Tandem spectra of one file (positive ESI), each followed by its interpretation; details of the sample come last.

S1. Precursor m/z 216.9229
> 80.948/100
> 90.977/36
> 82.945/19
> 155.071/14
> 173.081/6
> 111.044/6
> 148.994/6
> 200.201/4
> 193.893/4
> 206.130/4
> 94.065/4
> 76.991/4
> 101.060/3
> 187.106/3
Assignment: Likely salt cluster ion: C2O2ClF3Na3+. Retention time: 5.4 min.

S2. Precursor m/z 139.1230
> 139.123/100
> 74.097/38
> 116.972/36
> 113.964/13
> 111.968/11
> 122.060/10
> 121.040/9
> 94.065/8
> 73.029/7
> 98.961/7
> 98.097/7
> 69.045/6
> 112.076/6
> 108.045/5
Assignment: Tentative composition C8H15N2+. This scan alone may not settle the call. Retention time: 5.5 min.

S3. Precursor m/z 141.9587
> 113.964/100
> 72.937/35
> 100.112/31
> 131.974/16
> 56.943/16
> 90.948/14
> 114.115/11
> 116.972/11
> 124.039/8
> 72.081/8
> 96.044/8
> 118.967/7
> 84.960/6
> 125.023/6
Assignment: Likely inorganic or metal-containing ion. Retention time: 5.5 min.

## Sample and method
Instrument: Q Exactive
This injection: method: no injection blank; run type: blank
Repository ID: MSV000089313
